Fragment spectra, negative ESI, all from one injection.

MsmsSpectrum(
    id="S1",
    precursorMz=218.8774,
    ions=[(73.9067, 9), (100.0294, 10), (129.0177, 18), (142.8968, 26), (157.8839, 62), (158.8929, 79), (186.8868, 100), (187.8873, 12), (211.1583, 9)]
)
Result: Likely inorganic or metal-containing ion. tR 1361 s. CE 21.5.

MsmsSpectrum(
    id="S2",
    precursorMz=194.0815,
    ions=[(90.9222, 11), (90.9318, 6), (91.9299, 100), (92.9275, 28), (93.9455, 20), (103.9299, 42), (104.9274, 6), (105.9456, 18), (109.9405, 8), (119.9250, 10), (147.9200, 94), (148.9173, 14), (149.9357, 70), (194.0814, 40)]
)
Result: Likely inorganic or metal-containing ion. The spectrum may be mixed. tR 1362 s. CE 21.5.

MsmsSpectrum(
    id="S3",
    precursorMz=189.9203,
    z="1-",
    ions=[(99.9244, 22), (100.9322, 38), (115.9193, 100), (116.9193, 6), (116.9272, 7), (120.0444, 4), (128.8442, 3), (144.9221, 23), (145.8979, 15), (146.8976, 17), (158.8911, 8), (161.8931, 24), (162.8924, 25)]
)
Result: Likely inorganic or metal-containing ion. tR 1363 s. CE 21.5.

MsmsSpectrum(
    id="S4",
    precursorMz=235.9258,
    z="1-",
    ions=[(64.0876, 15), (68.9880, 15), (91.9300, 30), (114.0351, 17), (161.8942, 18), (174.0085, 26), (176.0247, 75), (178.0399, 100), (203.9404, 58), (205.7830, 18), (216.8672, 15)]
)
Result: Likely inorganic or metal-containing ion. This scan alone may not settle the call. tR 1363 s. CE 21.5.

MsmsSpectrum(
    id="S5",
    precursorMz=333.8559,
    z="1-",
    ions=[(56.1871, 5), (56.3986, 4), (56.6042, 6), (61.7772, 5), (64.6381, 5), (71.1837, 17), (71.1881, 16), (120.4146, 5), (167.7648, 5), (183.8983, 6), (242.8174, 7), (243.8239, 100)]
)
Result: Likely inorganic or metal-containing ion. tR 1363 s. CE 21.5.

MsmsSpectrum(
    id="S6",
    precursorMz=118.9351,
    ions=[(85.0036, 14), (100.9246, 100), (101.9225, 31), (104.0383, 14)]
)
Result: Likely inorganic or metal-containing ion. The spectrum may be mixed. tR 1364 s. CE 21.5.

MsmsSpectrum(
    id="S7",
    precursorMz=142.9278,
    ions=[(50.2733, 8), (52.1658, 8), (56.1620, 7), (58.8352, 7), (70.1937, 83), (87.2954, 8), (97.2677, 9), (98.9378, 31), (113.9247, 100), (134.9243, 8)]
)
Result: Likely inorganic or metal-containing ion. This scan alone may not settle the call. tR 1364 s. CE 21.5.

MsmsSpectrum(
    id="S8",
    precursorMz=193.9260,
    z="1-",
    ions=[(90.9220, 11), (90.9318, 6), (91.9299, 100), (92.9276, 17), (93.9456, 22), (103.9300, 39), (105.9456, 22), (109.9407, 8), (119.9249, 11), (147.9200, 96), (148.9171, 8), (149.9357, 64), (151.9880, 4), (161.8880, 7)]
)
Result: Likely inorganic or metal-containing ion. tR 1365 s. CE 21.5.

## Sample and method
Organism: Solanum lycopersicum
Instrument: Thermo Q Exactive Plus Orbitrap
This injection: strain: Moneymaker; extract: isopropanol/chloroform/methanol lipid extraction; treatment: hypoxia (48 h waterlogging); method: C30 reversed phase, negative mode; material: roots; chromatography: Reversed phase; Thermo Accucore C30 (150 x 2.1mm,2.6um)
Title: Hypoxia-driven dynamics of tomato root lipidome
